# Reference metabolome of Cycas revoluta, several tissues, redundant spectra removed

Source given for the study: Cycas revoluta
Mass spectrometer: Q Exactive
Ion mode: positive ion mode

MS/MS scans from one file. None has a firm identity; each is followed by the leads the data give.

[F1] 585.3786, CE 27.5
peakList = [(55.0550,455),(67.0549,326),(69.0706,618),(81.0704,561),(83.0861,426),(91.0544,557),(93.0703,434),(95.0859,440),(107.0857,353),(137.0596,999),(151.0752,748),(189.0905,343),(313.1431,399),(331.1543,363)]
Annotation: Ion formula probably C35H53O7+.
Annotated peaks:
- 331.1543 = C19H23O5+
- 313.1431 = C19H21O4+
- 189.0905 = C12H13O2+
- 151.0752 = C9H11O2+
- 137.0596 = C8H9O2+
- 107.0857 = C8H11+
- 95.0859 = C7H11+
- 93.0703 = C7H9+
- 91.0544 = C7H7+
- 83.0861 = C6H11+
- 81.0704 = C6H9+
- 69.0706 = C5H9+
- 67.0549 = C5H7+
- 55.0550 = C4H7+

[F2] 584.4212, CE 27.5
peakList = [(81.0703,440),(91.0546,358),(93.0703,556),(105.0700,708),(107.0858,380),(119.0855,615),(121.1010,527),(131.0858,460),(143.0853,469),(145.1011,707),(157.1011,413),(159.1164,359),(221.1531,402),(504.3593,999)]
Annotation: Small ions: 159.1164 C12H15+, 157.1011 C12H13+, 145.1011 C11H13+, 143.0853 C11H11+, 131.0858 C10H11+, 121.1010 C9H13+, 119.0855 C9H11+, 107.0858 C8H11+, 105.0700 C8H9+, 93.0703 C7H9+, 91.0546 C7H7+, 81.0703 C6H9+. Commonly read as 91.0546 (benzyl or tropylium), though other structures fit. Formula candidates: C38H54N3O2+ (100% of fragment height).

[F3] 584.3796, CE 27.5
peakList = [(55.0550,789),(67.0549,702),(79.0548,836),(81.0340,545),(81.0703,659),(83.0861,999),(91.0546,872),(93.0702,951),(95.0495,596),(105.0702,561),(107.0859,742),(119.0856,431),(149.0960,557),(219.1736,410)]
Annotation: Formula candidates: C31H54NO9+ (90% of fragment height). If C31H54NO9+: fragments: 219.1736 C15H23O+, 149.0960 C10H13O+, 119.0856 C9H11+, 107.0859 C8H11+, 105.0702 C8H9+, 95.0495 C6H7O+, 93.0702 C7H9+, 91.0546 C7H7+, 83.0861 C6H11+, 81.0703 C6H9+, 81.0340 C5H5O+, 79.0548 C6H7+, 67.0549 C5H7+, 55.0550 C4H7+. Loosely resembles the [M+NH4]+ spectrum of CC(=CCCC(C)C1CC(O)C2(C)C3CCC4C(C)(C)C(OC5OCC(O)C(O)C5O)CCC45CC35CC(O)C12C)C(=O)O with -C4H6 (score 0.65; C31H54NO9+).

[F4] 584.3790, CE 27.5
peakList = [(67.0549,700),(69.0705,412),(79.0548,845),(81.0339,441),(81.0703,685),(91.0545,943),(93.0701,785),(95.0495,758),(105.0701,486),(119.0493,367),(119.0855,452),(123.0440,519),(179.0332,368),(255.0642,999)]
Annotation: Small ions: 123.0440 C7H7O2+, 119.0855 C9H11+, 105.0701 C8H9+, 95.0495 C6H7O+, 93.0701 C7H9+, 91.0545 C7H7+, 81.0703 C6H9+, 81.0339 C5H5O+, 79.0548 C6H7+, 69.0705 C5H9+, 67.0549 C5H7+. Commonly read as 91.0545 (benzyl or tropylium), though other structures fit.

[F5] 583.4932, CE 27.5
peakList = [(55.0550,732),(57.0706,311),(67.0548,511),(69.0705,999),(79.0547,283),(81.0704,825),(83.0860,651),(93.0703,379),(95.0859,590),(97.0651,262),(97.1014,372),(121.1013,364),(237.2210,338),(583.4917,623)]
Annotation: Small ions: 121.1013 C9H13+, 97.1014 C7H13+, 97.0651 C6H9O+, 95.0859 C7H11+, 93.0703 C7H9+, 83.0860 C6H11+, 81.0704 C6H9+, 79.0547 C6H7+, 69.0705 C5H9+, 67.0548 C5H7+.

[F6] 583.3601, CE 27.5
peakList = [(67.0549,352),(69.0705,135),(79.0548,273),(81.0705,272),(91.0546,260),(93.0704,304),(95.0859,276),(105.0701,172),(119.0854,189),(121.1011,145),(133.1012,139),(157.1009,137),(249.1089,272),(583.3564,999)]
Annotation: Formula candidates: C28H56O10P+ (90% of fragment height); C30H51N2O9+ (97% of fragment height). If right, neutral C28H55O10P, [M+H]+. If C28H56O10P+: fragments: 157.1009 C12H13+, 133.1012 C10H13+, 121.1011 C9H13+, 119.0854 C9H11+, 105.0701 C8H9+, 95.0859 C7H11+, 93.0704 C7H9+, 91.0546 C7H7+, 81.0705 C6H9+, 79.0548 C6H7+, 69.0705 C5H9+, 67.0549 C5H7+.

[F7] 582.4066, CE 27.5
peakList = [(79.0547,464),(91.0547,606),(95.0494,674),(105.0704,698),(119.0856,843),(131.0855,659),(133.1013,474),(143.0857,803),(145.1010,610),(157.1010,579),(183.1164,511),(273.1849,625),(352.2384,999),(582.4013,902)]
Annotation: Small ions: 157.1010 C12H13+, 145.1010 C11H13+, 143.0857 C11H11+, 133.1013 C10H13+, 131.0855 C10H11+, 119.0856 C9H11+, 105.0704 C8H9+, 95.0494 C6H7O+, 91.0547 C7H7+, 79.0547 C6H7+. Commonly read as 91.0547 (benzyl or tropylium), though other structures fit.

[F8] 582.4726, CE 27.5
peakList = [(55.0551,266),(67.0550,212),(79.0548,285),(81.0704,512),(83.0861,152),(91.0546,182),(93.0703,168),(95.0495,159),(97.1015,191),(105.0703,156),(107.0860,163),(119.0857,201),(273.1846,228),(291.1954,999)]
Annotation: Ion C34H64NO6+, likely [M+NH4]+ of C34H60O6; structure open.
Annotated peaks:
- 291.1954 = C18H27O3+
- 273.1846 = C18H25O2+
- 119.0857 = C9H11+
- 107.0860 = C8H11+
- 105.0703 = C8H9+
- 97.1015 = C7H13+
- 95.0495 = C6H7O+
- 93.0703 = C7H9+
- 91.0546 = C7H7+
- 83.0861 = C6H11+
- 81.0704 = C6H9+
- 79.0548 = C6H7+
- 67.0550 = C5H7+
- 55.0551 = C4H7+

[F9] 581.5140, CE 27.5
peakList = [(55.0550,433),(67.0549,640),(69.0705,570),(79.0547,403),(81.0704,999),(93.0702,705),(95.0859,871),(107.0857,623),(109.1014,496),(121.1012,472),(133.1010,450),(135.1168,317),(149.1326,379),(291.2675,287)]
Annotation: Ion C36H69O5+, likely [M+H]+ of C36H68O5; structure open.
Annotated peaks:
- 291.2675 = C20H35O+
- 149.1326 = C11H17+
- 135.1168 = C10H15+
- 133.1010 = C10H13+
- 121.1012 = C9H13+
- 109.1014 = C8H13+
- 107.0857 = C8H11+
- 95.0859 = C7H11+
- 93.0702 = C7H9+
- 81.0704 = C6H9+
- 79.0547 = C6H7+
- 69.0705 = C5H9+
- 67.0549 = C5H7+
- 55.0550 = C4H7+

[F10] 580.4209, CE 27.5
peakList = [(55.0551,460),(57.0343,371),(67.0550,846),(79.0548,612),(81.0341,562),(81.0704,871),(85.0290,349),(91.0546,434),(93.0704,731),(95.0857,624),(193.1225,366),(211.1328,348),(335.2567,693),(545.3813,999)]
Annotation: Ion C33H58NO7+, likely [M+NH4]+ of C33H54O7; structure open.
Annotated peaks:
- 211.1328 = C12H19O3+
- 193.1225 = C12H17O2+
- 95.0857 = C7H11+
- 93.0704 = C7H9+
- 91.0546 = C7H7+
- 85.0290 = C4H5O2+
- 81.0704 = C6H9+
- 81.0341 = C5H5O+
- 79.0548 = C6H7+
- 67.0550 = C5H7+
- 57.0343 = C3H5O+
- 55.0551 = C4H7+

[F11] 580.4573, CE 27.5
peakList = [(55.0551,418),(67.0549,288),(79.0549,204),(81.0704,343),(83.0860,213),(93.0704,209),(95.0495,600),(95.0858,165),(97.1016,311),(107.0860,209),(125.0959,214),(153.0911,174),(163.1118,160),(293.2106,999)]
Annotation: Ion C34H62NO6+, likely [M+NH4]+ of C34H58O6; structure open.
Annotated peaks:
- 293.2106 = C18H29O3+
- 163.1118 = C11H15O+
- 153.0911 = C9H13O2+
- 125.0959 = C8H13O+
- 107.0860 = C8H11+
- 97.1016 = C7H13+
- 95.0858 = C7H11+
- 95.0495 = C6H7O+
- 93.0704 = C7H9+
- 83.0860 = C6H11+
- 81.0704 = C6H9+
- 79.0549 = C6H7+
- 67.0549 = C5H7+
- 55.0551 = C4H7+

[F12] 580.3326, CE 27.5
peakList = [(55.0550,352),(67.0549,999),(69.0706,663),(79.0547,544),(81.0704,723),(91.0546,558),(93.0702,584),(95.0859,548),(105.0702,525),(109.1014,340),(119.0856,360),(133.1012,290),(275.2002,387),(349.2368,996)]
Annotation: Formula candidates: C27H50NO12+ (84% of fragment height). If right, neutral C27H46O12, [M+NH4]+. If C27H50NO12+: main product ions: 275.2002 C18H27O2+, 133.1012 C10H13+, 119.0856 C9H11+, 109.1014 C8H13+, 105.0702 C8H9+, 95.0859 C7H11+, 93.0702 C7H9+, 91.0546 C7H7+, 81.0704 C6H9+, 79.0547 C6H7+, 69.0706 C5H9+, 67.0549 C5H7+, 55.0550 C4H7+.

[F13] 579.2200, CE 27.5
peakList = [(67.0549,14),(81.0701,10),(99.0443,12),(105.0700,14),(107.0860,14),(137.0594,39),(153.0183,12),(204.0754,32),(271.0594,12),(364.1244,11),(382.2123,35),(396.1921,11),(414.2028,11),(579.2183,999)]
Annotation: Ion formula probably C30H36NaO10+.
Annotated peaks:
- 579.2183 = C30H36NaO10+ (precursor)
- 382.2123 = C22H31NaO4+•
- 271.0594 = C15H11O5+
- 204.0754 = C10H13NaO3+•
- 153.0183 = C7H5O4+
- 137.0594 = C8H9O2+
- 107.0860 = C8H11+
- 105.0700 = C8H9+
- 99.0443 = C5H7O2+
- 81.0701 = C6H9+
- 67.0549 = C5H7+

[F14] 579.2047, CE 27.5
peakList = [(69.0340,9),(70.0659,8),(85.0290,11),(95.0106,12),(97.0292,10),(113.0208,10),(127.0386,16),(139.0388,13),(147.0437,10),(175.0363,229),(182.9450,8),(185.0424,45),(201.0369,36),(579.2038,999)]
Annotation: Ion C26H36NaO13+, likely [M+Na]+ of C26H36O13; structure open.
Annotated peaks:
- 579.2038 = C26H36NaO13+ (precursor)
- 201.0369 = C6H10NaO6+
- 185.0424 = C6H10NaO5+
- 175.0363 = C8H8NaO3+
- 147.0437 = C9H7O2+
- 139.0388 = C7H7O3+
- 127.0386 = C6H7O3+
- 113.0208 = C3H6NaO3+
- 97.0292 = C5H5O2+
- 95.0106 = C3H4NaO2+
- 85.0290 = C4H5O2+

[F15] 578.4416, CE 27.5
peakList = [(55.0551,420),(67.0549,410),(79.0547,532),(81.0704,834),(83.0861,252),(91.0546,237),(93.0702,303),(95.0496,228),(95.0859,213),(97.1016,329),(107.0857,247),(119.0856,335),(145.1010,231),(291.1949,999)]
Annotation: Ion formula probably C34H60NO6+.
Annotated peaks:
- 291.1949 = C18H27O3+
- 145.1010 = C11H13+
- 119.0856 = C9H11+
- 107.0857 = C8H11+
- 97.1016 = C7H13+
- 95.0859 = C7H11+
- 95.0496 = C6H7O+
- 93.0702 = C7H9+
- 91.0546 = C7H7+
- 83.0861 = C6H11+
- 81.0704 = C6H9+
- 79.0547 = C6H7+
- 67.0549 = C5H7+
- 55.0551 = C4H7+

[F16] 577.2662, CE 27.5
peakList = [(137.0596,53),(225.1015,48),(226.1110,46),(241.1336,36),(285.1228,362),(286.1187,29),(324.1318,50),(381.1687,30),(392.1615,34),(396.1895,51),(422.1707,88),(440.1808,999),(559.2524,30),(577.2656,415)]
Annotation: Formula candidates: C31H37N4O7+ (94% of fragment height).

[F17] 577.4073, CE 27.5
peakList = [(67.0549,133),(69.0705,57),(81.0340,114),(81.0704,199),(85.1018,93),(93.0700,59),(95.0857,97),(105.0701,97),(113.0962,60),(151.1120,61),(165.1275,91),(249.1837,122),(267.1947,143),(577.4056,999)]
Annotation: Small ions: 165.1275 C11H17O+, 151.1120 C10H15O+, 113.0962 C7H13O+, 105.0701 C8H9+, 95.0857 C7H11+, 93.0700 C7H9+, 85.1018 C6H13+, 81.0704 C6H9+, 81.0340 C5H5O+, 69.0705 C5H9+, 67.0549 C5H7+. Formula candidates: C32H58NaO7+ (92% of fragment height).

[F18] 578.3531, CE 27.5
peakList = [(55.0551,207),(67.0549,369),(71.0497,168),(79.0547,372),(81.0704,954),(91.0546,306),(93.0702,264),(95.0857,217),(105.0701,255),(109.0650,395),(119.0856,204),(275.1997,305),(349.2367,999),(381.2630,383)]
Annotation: Ion C28H52NO11+, likely [M+NH4]+ of C28H48O11; structure open.
Annotated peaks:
- 381.2630 = C22H37O5+
- 275.1997 = C18H27O2+
- 119.0856 = C9H11+
- 109.0650 = C7H9O+
- 105.0701 = C8H9+
- 95.0857 = C7H11+
- 93.0702 = C7H9+
- 91.0546 = C7H7+
- 81.0704 = C6H9+
- 79.0547 = C6H7+
- 71.0497 = C4H7O+
- 67.0549 = C5H7+
- 55.0551 = C4H7+

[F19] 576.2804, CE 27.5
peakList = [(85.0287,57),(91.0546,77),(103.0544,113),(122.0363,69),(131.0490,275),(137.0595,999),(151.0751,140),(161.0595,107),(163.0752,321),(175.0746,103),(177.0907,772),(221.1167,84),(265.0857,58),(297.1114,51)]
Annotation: Tentatively COc1cc(CC(CO)C(CO)Cc2ccc(OC(CO)C(O)c3ccc(O)c(OC)c3)c(OC)c2)ccc1O or a related isomer (C30H38O10, [M+NH4]+). Class: Dibenzylbutane lignans.
Structure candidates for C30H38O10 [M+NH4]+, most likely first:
- 33% COc1cc(CC(CO)C(CO)Cc2ccc(OC(CO)C(O)c3ccc(O)c(OC)c3)c(OC)c2)ccc1O
- 67% something else
Annotated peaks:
- 297.1114 = C18H17O4+
- 265.0857 = C17H13O3+
- 221.1167 = C13H17O3+
- 177.0907 = C11H13O2+
- 175.0746 = C11H11O2+
- 163.0752 = C10H11O2+
- 161.0595 = C10H9O2+
- 151.0751 = C9H11O2+
- 137.0595 = C8H9O2+
- 131.0490 = C9H7O+
- 103.0544 = C8H7+
- 91.0546 = C7H7+
- 85.0287 = C4H5O2+

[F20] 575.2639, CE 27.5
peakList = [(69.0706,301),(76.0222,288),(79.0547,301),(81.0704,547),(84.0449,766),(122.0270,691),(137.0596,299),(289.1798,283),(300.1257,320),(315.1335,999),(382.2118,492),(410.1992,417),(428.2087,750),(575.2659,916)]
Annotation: Small ions: 84.0449 C4H6NO+, 81.0704 C6H9+, 79.0547 C6H7+, 69.0706 C5H9+. Commonly read as 84.0449 (glutamate or glutamine fragment), though other structures fit.

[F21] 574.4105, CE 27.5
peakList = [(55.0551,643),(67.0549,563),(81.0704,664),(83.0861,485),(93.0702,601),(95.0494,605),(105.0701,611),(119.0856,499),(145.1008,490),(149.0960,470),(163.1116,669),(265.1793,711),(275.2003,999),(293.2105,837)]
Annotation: Ion formula probably C34H56NO6+.
Annotated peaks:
- 293.2105 = C18H29O3+
- 275.2003 = C18H27O2+
- 265.1793 = C16H25O3+
- 163.1116 = C11H15O+
- 149.0960 = C10H13O+
- 145.1008 = C11H13+
- 119.0856 = C9H11+
- 105.0701 = C8H9+
- 95.0494 = C6H7O+
- 93.0702 = C7H9+
- 83.0861 = C6H11+
- 81.0704 = C6H9+
- 67.0549 = C5H7+
- 55.0551 = C4H7+

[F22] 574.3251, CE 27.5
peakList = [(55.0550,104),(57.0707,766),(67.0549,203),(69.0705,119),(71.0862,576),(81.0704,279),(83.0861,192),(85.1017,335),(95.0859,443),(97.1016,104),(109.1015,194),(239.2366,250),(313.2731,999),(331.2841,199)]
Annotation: Tentatively the lipid SQMG 16:0 (C25H48O11S, [M+NH4]+).
Annotated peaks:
- 331.2841 = C19H39O4+
- 313.2731 = C19H37O3+
- 239.2366 = C16H31O+
- 109.1015 = C8H13+
- 97.1016 = C7H13+
- 95.0859 = C7H11+
- 85.1017 = C6H13+
- 83.0861 = C6H11+
- 81.0704 = C6H9+
- 71.0862 = C5H11+
- 69.0705 = C5H9+
- 67.0549 = C5H7+
- 57.0707 = C4H9+
- 55.0550 = C4H7+

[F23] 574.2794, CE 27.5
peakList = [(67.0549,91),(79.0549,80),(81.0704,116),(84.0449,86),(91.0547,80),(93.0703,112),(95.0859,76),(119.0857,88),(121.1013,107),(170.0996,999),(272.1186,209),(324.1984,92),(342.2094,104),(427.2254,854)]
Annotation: Small ions: 121.1013 C9H13+, 119.0857 C9H11+, 95.0859 C7H11+, 93.0703 C7H9+, 91.0547 C7H7+, 84.0449 C4H6NO+, 81.0704 C6H9+, 79.0549 C6H7+, 67.0549 C5H7+. Formula candidates: C26H44N3O9S+ (100% of fragment height).

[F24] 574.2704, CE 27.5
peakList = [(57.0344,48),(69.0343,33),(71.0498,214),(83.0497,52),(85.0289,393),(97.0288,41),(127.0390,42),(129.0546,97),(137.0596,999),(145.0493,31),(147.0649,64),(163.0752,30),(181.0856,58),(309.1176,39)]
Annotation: Formula candidates: C23H44NO15+ (90% of fragment height). If right, neutral C23H40O15, [M+NH4]+. If C23H44NO15+: main product ions: 181.0856 C10H13O3+, 147.0649 C6H11O4+, 137.0596 C8H9O2+, 129.0546 C6H9O3+, 127.0390 C6H7O3+, 97.0288 C5H5O2+, 85.0289 C4H5O2+, 83.0497 C5H7O+, 71.0498 C4H7O+, 57.0344 C3H5O+.

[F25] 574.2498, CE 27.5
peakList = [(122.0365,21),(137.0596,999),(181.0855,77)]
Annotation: Ion formula probably C26H40NO13+.
Annotated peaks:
- 181.0855 = C10H13O3+
- 137.0596 = C8H9O2+

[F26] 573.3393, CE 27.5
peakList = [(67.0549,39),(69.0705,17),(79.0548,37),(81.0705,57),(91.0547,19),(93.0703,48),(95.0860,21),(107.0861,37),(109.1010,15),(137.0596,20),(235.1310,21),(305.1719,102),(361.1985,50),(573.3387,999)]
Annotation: Ion formula probably C31H50NaO8+.
Annotated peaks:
- 573.3387 = C31H50NaO8+ (precursor)
- 361.1985 = C19H30NaO5+
- 305.1719 = C16H26NaO4+
- 235.1310 = C12H20NaO3+
- 137.0596 = C8H9O2+
- 109.1010 = C8H13+
- 107.0861 = C8H11+
- 95.0860 = C7H11+
- 93.0703 = C7H9+
- 91.0547 = C7H7+
- 81.0705 = C6H9+
- 79.0548 = C6H7+
- 69.0705 = C5H9+
- 67.0549 = C5H7+

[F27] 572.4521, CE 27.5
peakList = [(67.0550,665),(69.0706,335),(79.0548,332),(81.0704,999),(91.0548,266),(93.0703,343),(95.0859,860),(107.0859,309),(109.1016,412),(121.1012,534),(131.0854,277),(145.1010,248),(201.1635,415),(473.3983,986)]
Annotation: Formula candidates: C32H62NO7+ (86% of fragment height). If C32H62NO7+: main product ions: 473.3983 C31H53O3+, 201.1635 C15H21+, 145.1010 C11H13+, 131.0854 C10H11+, 121.1012 C9H13+, 109.1016 C8H13+, 107.0859 C8H11+, 95.0859 C7H11+, 93.0703 C7H9+, 91.0548 C7H7+, 81.0704 C6H9+, 79.0548 C6H7+, 69.0706 C5H9+, 67.0550 C5H7+.

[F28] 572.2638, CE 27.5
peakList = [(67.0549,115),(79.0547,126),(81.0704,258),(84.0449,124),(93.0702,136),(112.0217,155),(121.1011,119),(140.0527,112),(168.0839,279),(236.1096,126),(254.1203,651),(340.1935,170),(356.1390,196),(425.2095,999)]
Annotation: Small ions: 121.1011 C9H13+, 93.0702 C7H9+, 84.0449 C4H6NO+, 81.0704 C6H9+, 79.0547 C6H7+, 67.0549 C5H7+. Formula candidates: C26H42N3O9S+ (100% of fragment height).

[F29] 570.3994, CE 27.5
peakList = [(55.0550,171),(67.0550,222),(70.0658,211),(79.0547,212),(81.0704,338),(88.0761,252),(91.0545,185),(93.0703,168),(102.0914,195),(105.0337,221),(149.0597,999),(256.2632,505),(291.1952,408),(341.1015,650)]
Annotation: Small ions: 102.0914 C5H12NO+, 93.0703 C7H9+, 91.0545 C7H7+, 88.0761 C4H10NO+, 81.0704 C6H9+, 79.0547 C6H7+, 70.0658 C4H8N+. Commonly read as 91.0545 (benzyl or tropylium), 70.0658 (proline immonium), though other structures fit.
